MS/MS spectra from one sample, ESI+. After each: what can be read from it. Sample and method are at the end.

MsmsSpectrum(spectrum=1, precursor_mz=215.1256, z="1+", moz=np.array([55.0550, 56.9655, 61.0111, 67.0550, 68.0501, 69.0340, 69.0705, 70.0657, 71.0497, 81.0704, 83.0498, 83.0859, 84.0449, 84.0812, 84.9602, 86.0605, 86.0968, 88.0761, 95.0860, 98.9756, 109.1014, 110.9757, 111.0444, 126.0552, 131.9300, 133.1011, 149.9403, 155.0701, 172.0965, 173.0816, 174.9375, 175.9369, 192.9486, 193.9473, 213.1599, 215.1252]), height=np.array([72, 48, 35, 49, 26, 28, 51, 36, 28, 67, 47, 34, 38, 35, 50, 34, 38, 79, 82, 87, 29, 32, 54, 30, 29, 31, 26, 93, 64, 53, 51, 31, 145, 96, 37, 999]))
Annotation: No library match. No formula scored well. Low-mass fragments fit 86.0968 C5H12N+, 84.0812 C5H10N+, 70.0657 C4H8N+, 68.0501 C4H6N+. It comes off at 2.1 min.

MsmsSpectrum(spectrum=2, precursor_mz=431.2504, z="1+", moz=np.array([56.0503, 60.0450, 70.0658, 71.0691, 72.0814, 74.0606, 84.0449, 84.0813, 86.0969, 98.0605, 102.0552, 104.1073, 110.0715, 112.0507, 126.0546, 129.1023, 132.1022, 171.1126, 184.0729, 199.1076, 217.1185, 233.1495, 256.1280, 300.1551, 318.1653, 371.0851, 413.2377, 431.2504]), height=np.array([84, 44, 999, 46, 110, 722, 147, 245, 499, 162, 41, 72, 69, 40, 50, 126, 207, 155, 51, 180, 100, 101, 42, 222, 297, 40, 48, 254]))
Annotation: Peaks explained: 300.1551 C13H22N3O5+, 132.1022 C6H14NO2+, 86.0969 C5H12N+, 84.0813 C5H10N+, 74.0606 C3H8NO+, 70.0658 C4H8N+. C19H35N4O7+; most likely C19H34N4O7 as [M+H]+. No structure assigned. Estimated probability 0.89. It comes off at 2.1 min.
Candidates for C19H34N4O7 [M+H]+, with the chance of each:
  CCC(C)C(NC(=O)C(NC(=O)C1CCCN1C(=O)C(N)C(C)O)C(C)O)C(=O)O (in silico) (0.07)
  CC(C)CC(NC(=O)C(NC(=O)C1CCCN1C(=O)C(N)C(C)O)C(C)O)C(=O)O (in silico) (0.06)
  not listed (0.87)

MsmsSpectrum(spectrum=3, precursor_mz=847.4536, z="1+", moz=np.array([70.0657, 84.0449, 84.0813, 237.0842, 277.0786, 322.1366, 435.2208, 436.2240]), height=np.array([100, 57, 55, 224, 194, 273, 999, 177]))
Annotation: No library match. No formula scored well. Low-mass fragments fit 84.0813 C5H10N+, 84.0449 C4H6NO+, 70.0657 C4H8N+. It comes off at 2.1 min.

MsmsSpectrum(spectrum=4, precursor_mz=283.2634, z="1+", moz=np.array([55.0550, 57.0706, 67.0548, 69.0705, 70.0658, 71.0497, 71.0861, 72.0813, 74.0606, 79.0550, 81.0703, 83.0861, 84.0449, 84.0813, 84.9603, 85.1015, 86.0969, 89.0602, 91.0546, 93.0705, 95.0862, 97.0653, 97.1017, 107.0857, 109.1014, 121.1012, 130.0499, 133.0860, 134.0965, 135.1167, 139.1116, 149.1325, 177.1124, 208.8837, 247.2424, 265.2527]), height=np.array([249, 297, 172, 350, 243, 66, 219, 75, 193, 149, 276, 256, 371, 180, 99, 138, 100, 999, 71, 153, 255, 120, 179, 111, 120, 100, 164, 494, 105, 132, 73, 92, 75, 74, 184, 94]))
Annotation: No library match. No formula scored well. Precursor loses 2 H2O to 247.2424. Low-mass fragments fit 95.0862 C7H11+, 89.0602 C4H9O2+, 83.0861 C6H11+, 81.0703 C6H9+, 70.0658 C4H8N+, 69.0705 C5H9+, 57.0706 C4H9+, 55.0550 C4H7+. It comes off at 2.1 min.

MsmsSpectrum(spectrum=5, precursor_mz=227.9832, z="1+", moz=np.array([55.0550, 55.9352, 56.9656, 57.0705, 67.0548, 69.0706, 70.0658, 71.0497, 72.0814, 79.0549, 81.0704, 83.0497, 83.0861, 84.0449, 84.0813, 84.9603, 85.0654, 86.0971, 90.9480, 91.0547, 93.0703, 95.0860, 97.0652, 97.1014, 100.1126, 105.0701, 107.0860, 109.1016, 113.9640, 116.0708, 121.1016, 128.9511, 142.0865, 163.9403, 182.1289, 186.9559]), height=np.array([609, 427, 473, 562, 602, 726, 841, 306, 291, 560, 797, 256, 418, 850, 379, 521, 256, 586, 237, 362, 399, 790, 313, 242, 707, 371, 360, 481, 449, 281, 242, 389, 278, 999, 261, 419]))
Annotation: Reads as iron adduct ion (FeC6H8N2O4+). This scan alone may not settle the call. Estimated probability 0.78. It comes off at 2.1 min.

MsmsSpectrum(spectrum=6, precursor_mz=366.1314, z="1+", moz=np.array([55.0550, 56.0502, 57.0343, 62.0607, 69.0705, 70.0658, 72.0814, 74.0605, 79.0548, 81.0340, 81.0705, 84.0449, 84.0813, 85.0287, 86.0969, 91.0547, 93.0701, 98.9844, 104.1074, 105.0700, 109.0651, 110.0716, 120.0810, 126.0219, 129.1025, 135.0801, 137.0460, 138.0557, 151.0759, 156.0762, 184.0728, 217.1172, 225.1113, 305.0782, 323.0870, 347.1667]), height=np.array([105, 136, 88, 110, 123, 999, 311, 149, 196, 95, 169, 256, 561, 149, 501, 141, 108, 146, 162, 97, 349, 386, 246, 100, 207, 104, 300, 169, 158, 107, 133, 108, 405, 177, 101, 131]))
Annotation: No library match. No formula scored well. Low-mass fragments fit 120.0810 C8H10N+, 110.0716 C5H8N3+, 109.0651 C7H9O+, 86.0969 C5H12N+, 84.0813 C5H10N+, 84.0449 C4H6NO+, 72.0814 C4H10N+, 70.0658 C4H8N+. It comes off at 2.1 min.

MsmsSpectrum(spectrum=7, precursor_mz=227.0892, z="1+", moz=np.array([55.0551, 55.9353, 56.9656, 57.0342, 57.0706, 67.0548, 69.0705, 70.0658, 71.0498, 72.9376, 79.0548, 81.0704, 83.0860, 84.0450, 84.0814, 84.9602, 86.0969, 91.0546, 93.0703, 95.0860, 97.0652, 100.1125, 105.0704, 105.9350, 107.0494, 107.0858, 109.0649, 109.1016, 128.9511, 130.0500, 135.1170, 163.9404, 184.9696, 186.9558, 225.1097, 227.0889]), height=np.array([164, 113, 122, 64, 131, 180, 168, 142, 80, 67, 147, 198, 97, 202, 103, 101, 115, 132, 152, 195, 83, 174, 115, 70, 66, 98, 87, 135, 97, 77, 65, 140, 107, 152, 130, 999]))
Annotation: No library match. No formula scored well. Low-mass fragments fit 95.0860 C7H11+, 91.0546 C7H7+, 84.0450 C4H6NO+, 81.0704 C6H9+, 70.0658 C4H8N+, 69.0705 C5H9+, 67.0548 C5H7+, 55.0551 C4H7+. It comes off at 2.1 min.

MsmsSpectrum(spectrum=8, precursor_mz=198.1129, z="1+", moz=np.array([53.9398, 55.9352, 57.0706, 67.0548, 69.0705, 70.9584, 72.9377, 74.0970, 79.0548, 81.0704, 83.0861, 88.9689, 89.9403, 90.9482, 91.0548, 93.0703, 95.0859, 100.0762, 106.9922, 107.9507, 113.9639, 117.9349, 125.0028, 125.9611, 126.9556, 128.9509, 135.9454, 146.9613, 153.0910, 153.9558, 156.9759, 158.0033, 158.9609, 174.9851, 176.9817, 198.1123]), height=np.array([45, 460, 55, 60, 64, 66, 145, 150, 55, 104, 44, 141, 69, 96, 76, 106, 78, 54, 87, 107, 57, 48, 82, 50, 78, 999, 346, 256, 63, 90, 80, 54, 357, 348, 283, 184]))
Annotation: Tentative composition C10H16NO3+. This scan alone may not settle the call. Much of the strong signal is not assigned to this ion. It comes off at 2.1 min.

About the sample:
Acquired on: Q Exactive
Preparation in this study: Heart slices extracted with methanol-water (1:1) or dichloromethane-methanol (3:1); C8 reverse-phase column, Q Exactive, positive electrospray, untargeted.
Run type: pooled QC
Method: C8 column, positive mode, Q Exactive
Project: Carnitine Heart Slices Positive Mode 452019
